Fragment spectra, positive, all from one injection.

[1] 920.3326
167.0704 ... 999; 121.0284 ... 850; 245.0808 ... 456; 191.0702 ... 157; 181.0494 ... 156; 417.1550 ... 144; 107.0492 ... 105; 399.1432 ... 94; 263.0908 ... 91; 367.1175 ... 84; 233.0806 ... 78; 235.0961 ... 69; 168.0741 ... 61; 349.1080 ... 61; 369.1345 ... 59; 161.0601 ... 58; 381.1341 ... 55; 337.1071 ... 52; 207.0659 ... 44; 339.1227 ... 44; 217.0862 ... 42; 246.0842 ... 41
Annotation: Likely formula C47H50O18 ([M+NH4]+, ion C47H54NO18+). Retention 3.9 min.
Assigned peaks: 107.0492 C7H7O+ | 121.0284 C7H5O2+ | 161.0601 C10H9O2+ | 167.0704 C9H11O3+ | 181.0494 C9H9O4+ | 191.0702 C11H11O3+ | 207.0659 C11H11O4+ | 217.0862 C13H13O3+ | 233.0806 C13H13O4+ | 235.0961 C13H15O4+ | 245.0808 C14H13O4+ | 263.0908 C14H15O5+ | 337.1071 C20H17O5+ | 339.1227 C20H19O5+ | 349.1080 C21H17O5+ | 367.1175 C21H19O6+ | 369.1345 C21H21O6+ | 381.1341 C22H21O6+ | 399.1432 C22H23O7+ | 417.1550 C22H25O8+

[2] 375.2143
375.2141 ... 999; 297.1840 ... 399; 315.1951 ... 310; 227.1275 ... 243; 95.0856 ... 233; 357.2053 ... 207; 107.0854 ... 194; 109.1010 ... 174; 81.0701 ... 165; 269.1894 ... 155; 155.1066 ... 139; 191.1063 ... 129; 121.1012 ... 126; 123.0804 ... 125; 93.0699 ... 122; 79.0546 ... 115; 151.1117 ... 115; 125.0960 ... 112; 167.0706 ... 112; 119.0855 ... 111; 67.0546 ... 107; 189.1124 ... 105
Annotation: Likely formula C20H32O5 ([M+Na]+, ion C20H32NaO5+). This ion alone may not settle the call. Retention 3.9 min.
Assigned peaks: 67.0546 C5H7+ | 79.0546 C6H7+ | 81.0701 C6H9+ | 93.0699 C7H9+ | 95.0856 C7H11+ | 107.0854 C8H11+ | 109.1010 C8H13+ | 119.0855 C9H11+ | 121.1012 C9H13+ | 123.0804 C8H11O+ | 125.0960 C8H13O+ | 151.1117 C10H15O+ | 155.1066 C9H15O2+ | 167.0706 C9H11O3+ | 189.1124 C9H17O4+ | 191.1063 C12H15O2+ | 227.1275 C12H19O4+ | 269.1894 C19H25O+ | 357.2053 C20H30NaO4+ | 375.2141 C20H32NaO5+ (precursor)

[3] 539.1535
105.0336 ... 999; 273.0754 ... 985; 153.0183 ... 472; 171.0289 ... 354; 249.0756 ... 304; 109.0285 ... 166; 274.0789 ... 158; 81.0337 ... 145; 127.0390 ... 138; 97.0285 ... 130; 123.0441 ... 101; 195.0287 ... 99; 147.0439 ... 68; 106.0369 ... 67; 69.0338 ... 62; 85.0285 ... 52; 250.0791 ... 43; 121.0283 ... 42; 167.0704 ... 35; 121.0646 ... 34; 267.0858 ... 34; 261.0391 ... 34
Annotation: Likely O=C(OCC1OC(Oc2cc(O)c3c(c2)OC(c2ccc(O)cc2)CC3=O)C(O)C(O)C1O)c1ccccc1 or a close isomer (C28H26O11, [M+H]+). Retention 3.9 min.
Assigned peaks: 69.0338 C4H5O+ | 81.0337 C5H5O+ | 85.0285 C4H5O2+ | 97.0285 C5H5O2+ | 105.0336 C7H5O+ | 109.0285 C6H5O2+ | 121.0283 C7H5O2+ | 123.0441 C7H7O2+ | 127.0390 C6H7O3+ | 147.0439 C9H7O2+ | 153.0183 C7H5O4+ | 171.0289 C7H7O5+ | 195.0287 C9H7O5+ | 249.0756 C13H13O5+ | 273.0754 C15H13O5+
Chance of each structure for C28H26O11 [M+H]+: 0.73 O=C(OCC1OC(Oc2cc(O)c3c(c2)OC(c2ccc(O)cc2)CC3=O)C(O)C(O)C1O)c1ccccc1 | 0.27 something else

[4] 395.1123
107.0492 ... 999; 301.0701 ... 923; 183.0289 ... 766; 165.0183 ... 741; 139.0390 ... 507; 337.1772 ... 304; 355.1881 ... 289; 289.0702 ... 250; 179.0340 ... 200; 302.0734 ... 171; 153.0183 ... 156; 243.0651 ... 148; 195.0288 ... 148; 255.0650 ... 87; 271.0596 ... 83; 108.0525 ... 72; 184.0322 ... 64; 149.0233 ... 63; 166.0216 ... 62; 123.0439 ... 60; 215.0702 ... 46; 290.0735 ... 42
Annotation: Likely formula C22H18O7 ([M+H]+, ion C22H19O7+). Likely class: Diarylheptanoids. Retention 3.9 min.
Assigned peaks: 107.0492 C7H7O+ | 123.0439 C7H7O2+ | 139.0390 C7H7O3+ | 149.0233 C8H5O3+ | 153.0183 C7H5O4+ | 165.0183 C8H5O4+ | 179.0340 C9H7O4+ | 183.0289 C8H7O5+ | 195.0288 C9H7O5+ | 215.0702 C13H11O3+ | 243.0651 C14H11O4+ | 255.0650 C15H11O4+ | 271.0596 C15H11O5+ | 289.0702 C15H13O6+ | 301.0701 C16H13O6+
Chance of each structure for C22H18O7 [M+H]+: 0.11 O=C1c2c(O)cc(O)c(Cc3ccccc3O)c2OC(c2ccc(O)cc2)C1O (in silico) | 0.04 Gericudranin E, O=C1c2c(cc(O)c(Cc3ccc(O)cc3)c2O)OC(c2ccc(O)cc2)C1O | 0.03 O=C1c2c(cc(O)c(Cc3ccccc3O)c2O)OC(c2ccc(O)cc2)C1O (in silico) | 0.82 something else

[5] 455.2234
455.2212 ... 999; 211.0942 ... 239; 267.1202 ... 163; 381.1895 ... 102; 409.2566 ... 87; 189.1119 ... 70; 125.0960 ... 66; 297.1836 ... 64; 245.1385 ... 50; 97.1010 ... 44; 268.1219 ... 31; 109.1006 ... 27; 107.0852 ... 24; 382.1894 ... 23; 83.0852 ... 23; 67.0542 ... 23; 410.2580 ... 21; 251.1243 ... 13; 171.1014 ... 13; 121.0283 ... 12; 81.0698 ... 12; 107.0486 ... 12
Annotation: Small ions: 109.1006 C8H13+, 107.0852 C8H11+, 97.1010 C7H13+, 83.0852 C6H11+, 81.0698 C6H9+, 67.0542 C5H7+. Retention 3.9 min.

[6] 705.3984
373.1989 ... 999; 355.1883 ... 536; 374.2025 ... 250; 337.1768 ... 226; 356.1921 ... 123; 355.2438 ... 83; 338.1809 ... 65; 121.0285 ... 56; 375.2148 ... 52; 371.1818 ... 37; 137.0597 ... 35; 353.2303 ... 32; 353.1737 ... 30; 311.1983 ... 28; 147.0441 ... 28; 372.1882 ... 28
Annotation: Best ion formula, uncertain: C40H58NaO9+. This ion alone may not settle the call. Retention 4.0 min.
Assigned peaks: 121.0285 C7H5O2+ | 337.1768 C20H26NaO3+ | 355.1883 C20H28NaO4+

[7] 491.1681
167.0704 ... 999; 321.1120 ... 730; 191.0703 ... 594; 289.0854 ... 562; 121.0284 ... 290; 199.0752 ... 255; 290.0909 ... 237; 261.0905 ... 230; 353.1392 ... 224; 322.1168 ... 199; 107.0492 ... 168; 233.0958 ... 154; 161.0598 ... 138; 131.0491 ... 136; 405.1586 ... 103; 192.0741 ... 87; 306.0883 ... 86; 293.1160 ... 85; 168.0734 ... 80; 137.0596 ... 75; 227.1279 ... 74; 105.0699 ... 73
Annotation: Likely formula C28H26O8 ([M+H]+, ion C28H27O8+). Likely class: 2-arylbenzofuran flavonoids. Retention 4.0 min.
Assigned peaks: 105.0699 C8H9+ | 107.0492 C7H7O+ | 121.0284 C7H5O2+ | 131.0491 C9H7O+ | 137.0596 C8H9O2+ | 161.0598 C10H9O2+ | 167.0704 C9H11O3+ | 191.0703 C11H11O3+ | 199.0752 C13H11O2+ | 227.1279 C12H19O4+ | 233.0958 C17H13O+ | 261.0905 C18H13O2+ | 289.0854 C19H13O3+ | 293.1160 C19H17O3+ | 321.1120 C20H17O4+ | 353.1392 C21H21O5+

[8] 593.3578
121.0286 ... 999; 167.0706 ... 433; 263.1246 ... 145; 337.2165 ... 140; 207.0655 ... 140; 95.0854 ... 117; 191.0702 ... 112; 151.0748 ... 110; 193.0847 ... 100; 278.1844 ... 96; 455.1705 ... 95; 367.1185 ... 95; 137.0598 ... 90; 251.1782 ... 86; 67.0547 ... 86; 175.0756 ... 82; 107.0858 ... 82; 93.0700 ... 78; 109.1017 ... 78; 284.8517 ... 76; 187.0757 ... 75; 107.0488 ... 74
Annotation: Small ions: 109.1017 C8H13+, 107.0858 C8H11+, 95.0854 C7H11+, 93.0700 C7H9+, 67.0547 C5H7+. Candidate ion formulas, none certain: C35H49N2O6+ 0.08. Retention 4.0 min.

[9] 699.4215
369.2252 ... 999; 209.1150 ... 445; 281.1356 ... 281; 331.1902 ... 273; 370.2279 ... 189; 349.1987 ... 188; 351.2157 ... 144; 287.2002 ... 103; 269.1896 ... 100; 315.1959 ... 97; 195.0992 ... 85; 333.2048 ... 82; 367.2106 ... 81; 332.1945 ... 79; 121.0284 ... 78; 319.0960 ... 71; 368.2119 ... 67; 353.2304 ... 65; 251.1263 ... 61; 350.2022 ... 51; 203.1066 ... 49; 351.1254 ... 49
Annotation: Candidate ion formulas, none certain: C42H60NaO7+ 0.11. Retention 4.0 min.

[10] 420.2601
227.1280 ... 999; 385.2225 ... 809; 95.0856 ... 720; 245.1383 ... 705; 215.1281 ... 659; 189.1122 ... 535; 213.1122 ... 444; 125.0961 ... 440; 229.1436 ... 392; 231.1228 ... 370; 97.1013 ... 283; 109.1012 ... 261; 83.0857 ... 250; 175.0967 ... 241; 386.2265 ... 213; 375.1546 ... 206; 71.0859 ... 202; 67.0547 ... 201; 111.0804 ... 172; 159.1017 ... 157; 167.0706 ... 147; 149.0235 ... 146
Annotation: Best ion formula, uncertain: C20H38NO8+. Retention 4.0 min.
Assigned peaks: 67.0547 C5H7+ | 71.0859 C5H11+ | 83.0857 C6H11+ | 95.0856 C7H11+ | 97.1013 C7H13+ | 109.1012 C8H13+ | 111.0804 C7H11O+ | 125.0961 C8H13O+ | 149.0235 C8H5O3+ | 159.1017 C8H15O3+ | 167.0706 C9H11O3+ | 175.0967 C8H15O4+ | 189.1122 C9H17O4+ | 213.1122 C11H17O4+ | 215.1281 C11H19O4+ | 227.1280 C12H19O4+ | 229.1436 C12H21O4+ | 231.1228 C11H19O5+ | 245.1383 C12H21O5+ | 385.2225 C20H33O7+

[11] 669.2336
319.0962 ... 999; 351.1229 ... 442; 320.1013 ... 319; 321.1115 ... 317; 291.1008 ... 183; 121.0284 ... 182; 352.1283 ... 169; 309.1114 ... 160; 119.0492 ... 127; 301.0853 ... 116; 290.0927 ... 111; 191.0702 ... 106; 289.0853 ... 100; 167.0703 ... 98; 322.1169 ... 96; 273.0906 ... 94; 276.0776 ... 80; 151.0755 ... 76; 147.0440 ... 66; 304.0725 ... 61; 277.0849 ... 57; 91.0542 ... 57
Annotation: Best ion formula, uncertain: C38H37O11+. Retention 4.0 min.
Assigned peaks: 91.0542 C7H7+ | 119.0492 C8H7O+ | 121.0284 C7H5O2+ | 147.0440 C9H7O2+ | 151.0755 C9H11O2+ | 167.0703 C9H11O3+ | 191.0702 C11H11O3+ | 273.0906 C19H13O2+ | 277.0849 C18H13O3+ | 289.0853 C19H13O3+ | 290.0927 C19H14O3+• | 291.1008 C19H15O3+ | 301.0853 C20H13O3+ | 309.1114 C19H17O4+ | 319.0962 C20H15O4+ | 321.1115 C20H17O4+ | 351.1229 C21H19O5+

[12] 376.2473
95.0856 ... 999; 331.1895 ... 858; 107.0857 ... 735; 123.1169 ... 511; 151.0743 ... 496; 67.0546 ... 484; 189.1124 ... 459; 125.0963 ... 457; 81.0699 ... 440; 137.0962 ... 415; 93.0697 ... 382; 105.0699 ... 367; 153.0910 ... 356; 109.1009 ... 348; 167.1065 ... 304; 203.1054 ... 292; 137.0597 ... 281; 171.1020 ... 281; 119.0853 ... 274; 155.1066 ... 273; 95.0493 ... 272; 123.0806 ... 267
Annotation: Best ion formula, uncertain: C22H34NO4+. This ion alone may not settle the call. Retention 4.0 min.
Assigned peaks: 67.0546 C5H7+ | 81.0699 C6H9+ | 93.0697 C7H9+ | 95.0493 C6H7O+ | 95.0856 C7H11+ | 105.0699 C8H9+ | 107.0857 C8H11+ | 109.1009 C8H13+ | 119.0853 C9H11+ | 123.0806 C8H11O+ | 123.1169 C9H15+ | 125.0963 C8H13O+ | 137.0597 C8H9O2+ | 137.0962 C9H13O+ | 153.0910 C9H13O2+ | 155.1066 C9H15O2+ | 167.1065 C10H15O2+ | 171.1020 C9H15O3+ | 189.1124 C9H17O4+ | 331.1895 C20H27O4+

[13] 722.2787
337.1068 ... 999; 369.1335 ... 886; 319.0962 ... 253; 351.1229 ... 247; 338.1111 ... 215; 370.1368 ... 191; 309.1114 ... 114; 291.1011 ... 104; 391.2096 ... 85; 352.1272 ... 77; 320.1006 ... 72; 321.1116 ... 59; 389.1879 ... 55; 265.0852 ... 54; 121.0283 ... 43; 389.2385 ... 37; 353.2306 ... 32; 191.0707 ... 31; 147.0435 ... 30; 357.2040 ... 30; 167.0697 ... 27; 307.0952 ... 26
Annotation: Best ion formula, uncertain: C38H44NO13+. Retention 4.0 min.
Assigned peaks: 121.0283 C7H5O2+ | 265.0852 C17H13O3+ | 291.1011 C19H15O3+ | 309.1114 C19H17O4+ | 319.0962 C20H15O4+ | 321.1116 C20H17O4+ | 337.1068 C20H17O5+ | 351.1229 C21H19O5+ | 369.1335 C21H21O6+ | 389.1879 C29H25O+ | 391.2096 C22H31O6+

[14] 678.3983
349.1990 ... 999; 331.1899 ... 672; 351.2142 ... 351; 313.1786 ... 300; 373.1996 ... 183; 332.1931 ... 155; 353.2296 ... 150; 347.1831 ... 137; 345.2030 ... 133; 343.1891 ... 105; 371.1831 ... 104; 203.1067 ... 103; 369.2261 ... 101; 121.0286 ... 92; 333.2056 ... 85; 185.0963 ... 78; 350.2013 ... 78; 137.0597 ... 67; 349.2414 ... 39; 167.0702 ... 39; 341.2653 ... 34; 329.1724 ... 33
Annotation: Tentatively 15-Hydroxy-7-oxodehydroabietic acid, CC(C)(O)c1ccc2c(c1)C(=O)CC1C(C)(C(=O)O)CCCC21C or a related isomer (C20H26O4, [2M+NH4]+). This ion alone may not settle the call. Retention 4.0 min.
Assigned peaks: 121.0286 C7H5O2+ | 137.0597 C8H9O2+ | 185.0963 C13H13O+ | 203.1067 C13H15O2+ | 313.1786 C20H25O3+ | 331.1899 C20H27O4+ | 333.2056 C20H29O4+ | 343.1891 C21H27O4+ | 349.1990 C20H29O5+ | 369.2261 C20H33O6+ | 373.1996 C22H29O5+

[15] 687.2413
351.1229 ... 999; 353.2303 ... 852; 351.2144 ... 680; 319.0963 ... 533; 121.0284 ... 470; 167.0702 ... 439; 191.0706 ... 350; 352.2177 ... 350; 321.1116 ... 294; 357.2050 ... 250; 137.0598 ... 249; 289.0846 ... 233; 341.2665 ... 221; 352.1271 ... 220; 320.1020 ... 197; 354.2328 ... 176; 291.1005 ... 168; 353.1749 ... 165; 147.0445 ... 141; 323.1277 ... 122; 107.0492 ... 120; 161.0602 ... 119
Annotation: Candidate ion formulas, none certain: C36H40NaO12+ 0.14. Retention 4.0 min.

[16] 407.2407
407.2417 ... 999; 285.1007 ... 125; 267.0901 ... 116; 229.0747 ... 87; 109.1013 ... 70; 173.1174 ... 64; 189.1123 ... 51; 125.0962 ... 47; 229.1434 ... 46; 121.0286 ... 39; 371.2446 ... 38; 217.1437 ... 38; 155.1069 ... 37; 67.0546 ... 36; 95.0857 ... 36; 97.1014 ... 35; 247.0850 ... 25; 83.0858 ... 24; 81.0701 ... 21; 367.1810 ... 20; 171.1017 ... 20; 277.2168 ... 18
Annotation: Small ions: 155.1069 C9H15O2+, 109.1013 C8H13+, 97.1014 C7H13+, 95.0857 C7H11+, 83.0858 C6H11+, 81.0701 C6H9+, 67.0546 C5H7+. Retention 4.0 min.

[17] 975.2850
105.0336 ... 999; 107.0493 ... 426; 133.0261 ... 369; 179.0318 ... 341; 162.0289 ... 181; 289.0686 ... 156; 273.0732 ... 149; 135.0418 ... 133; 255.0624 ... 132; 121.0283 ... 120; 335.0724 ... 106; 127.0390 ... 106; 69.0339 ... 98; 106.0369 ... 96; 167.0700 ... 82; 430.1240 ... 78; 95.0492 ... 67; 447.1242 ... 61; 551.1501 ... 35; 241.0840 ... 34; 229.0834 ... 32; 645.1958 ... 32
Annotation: Best ion formula, uncertain: C47H52NaO21+. Retention 4.0 min.
Assigned peaks: 69.0339 C4H5O+ | 95.0492 C6H7O+ | 105.0336 C7H5O+ | 107.0493 C7H7O+ | 121.0283 C7H5O2+ | 127.0390 C6H7O3+ | 133.0261 C6H6NaO2+ | 135.0418 C6H8NaO2+ | 162.0289 C7H7NaO3+• | 167.0700 C9H11O3+ | 179.0318 C7H8NaO4+ | 255.0624 C13H12NaO4+ | 273.0732 C13H14NaO5+ | 289.0686 C13H14NaO6+

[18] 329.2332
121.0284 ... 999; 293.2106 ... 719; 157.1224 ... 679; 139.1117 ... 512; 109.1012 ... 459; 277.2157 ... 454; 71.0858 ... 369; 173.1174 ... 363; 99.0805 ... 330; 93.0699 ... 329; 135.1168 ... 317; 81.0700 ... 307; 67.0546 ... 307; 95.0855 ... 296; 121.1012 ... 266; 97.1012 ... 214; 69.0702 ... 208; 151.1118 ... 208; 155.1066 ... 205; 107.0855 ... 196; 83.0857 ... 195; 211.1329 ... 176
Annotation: Likely formula C18H32O5 ([M+H]+, ion C18H33O5+). Retention 4.0 min.
Assigned peaks: 67.0546 C5H7+ | 69.0702 C5H9+ | 71.0858 C5H11+ | 81.0700 C6H9+ | 83.0857 C6H11+ | 93.0699 C7H9+ | 95.0855 C7H11+ | 97.1012 C7H13+ | 99.0805 C6H11O+ | 107.0855 C8H11+ | 109.1012 C8H13+ | 121.0284 C7H5O2+ | 121.1012 C9H13+ | 135.1168 C10H15+ | 139.1117 C9H15O+ | 151.1118 C10H15O+ | 155.1066 C9H15O2+ | 157.1224 C9H17O2+ | 173.1174 C9H17O3+ | 211.1329 C12H19O3+ | 293.2106 C18H29O3+

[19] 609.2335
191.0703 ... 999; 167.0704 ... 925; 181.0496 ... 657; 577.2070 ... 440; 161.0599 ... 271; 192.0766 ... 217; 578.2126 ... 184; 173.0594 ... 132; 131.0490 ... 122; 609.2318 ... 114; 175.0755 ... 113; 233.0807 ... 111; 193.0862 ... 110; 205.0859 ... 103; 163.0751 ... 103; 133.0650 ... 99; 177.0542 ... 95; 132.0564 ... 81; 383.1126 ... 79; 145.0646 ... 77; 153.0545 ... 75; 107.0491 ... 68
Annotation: Best ion formula, uncertain: C33H37O11+. Retention 4.1 min.
Assigned peaks: 107.0491 C7H7O+ | 131.0490 C9H7O+ | 133.0650 C9H9O+ | 145.0646 C10H9O+ | 153.0545 C8H9O3+ | 161.0599 C10H9O2+ | 163.0751 C10H11O2+ | 167.0704 C9H11O3+ | 173.0594 C11H9O2+ | 175.0755 C11H11O2+ | 177.0542 C10H9O3+ | 181.0496 C9H9O4+ | 191.0703 C11H11O3+ | 193.0862 C11H13O3+ | 205.0859 C12H13O3+ | 233.0807 C13H13O4+ | 383.1126 C21H19O7+ | 577.2070 C32H33O10+ | 609.2318 C33H37O11+ (precursor)

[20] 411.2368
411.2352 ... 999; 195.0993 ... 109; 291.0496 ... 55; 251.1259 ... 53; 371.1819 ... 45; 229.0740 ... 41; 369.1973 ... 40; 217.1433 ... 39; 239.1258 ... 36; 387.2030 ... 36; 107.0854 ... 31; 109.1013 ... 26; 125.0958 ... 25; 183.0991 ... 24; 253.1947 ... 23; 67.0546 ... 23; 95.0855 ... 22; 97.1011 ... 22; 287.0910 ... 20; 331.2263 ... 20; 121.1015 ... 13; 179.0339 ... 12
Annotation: Small ions: 121.1015 C9H13+, 109.1013 C8H13+, 107.0854 C8H11+, 97.1011 C7H13+, 95.0855 C7H11+, 67.0546 C5H7+. Retention 4.1 min.

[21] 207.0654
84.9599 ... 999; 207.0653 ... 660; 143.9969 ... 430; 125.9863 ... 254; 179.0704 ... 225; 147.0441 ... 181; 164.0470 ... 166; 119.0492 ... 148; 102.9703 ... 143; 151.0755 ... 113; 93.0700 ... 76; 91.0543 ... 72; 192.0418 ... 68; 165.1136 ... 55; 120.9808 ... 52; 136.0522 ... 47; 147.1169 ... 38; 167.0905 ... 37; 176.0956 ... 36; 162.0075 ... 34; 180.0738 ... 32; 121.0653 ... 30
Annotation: Best ion formula, uncertain: C11H11O4+. Much of the strong signal is not assigned to this ion. Retention 4.1 min.

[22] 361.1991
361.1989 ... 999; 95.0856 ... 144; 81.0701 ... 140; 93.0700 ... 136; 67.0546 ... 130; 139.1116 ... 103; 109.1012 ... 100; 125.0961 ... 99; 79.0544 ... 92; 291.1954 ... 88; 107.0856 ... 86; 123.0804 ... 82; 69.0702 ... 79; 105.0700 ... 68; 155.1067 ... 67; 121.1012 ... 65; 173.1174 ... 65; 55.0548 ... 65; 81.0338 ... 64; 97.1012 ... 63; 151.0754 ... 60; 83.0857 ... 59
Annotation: Best ion formula, uncertain: C19H30NaO5+. This ion alone may not settle the call. Retention 4.1 min.
Assigned peaks: 55.0548 C4H7+ | 67.0546 C5H7+ | 69.0702 C5H9+ | 79.0544 C6H7+ | 81.0338 C5H5O+ | 81.0701 C6H9+ | 83.0857 C6H11+ | 93.0700 C7H9+ | 95.0856 C7H11+ | 97.1012 C7H13+ | 105.0700 C8H9+ | 107.0856 C8H11+ | 109.1012 C8H13+ | 121.1012 C9H13+ | 123.0804 C8H11O+ | 125.0961 C8H13O+ | 139.1116 C9H15O+ | 151.0754 C9H11O2+ | 155.1067 C9H15O2+ | 173.1174 C9H17O3+ | 291.1954 C18H27O3+ | 361.1989 C19H30NaO5+ (precursor)

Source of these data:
Mass spectrometer: Q Exactive
Preparation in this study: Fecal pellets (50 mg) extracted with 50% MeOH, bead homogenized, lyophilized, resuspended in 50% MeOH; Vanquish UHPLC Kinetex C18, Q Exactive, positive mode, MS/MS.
Material: bedding
Run type: medium control
Project: ONR RatStudy
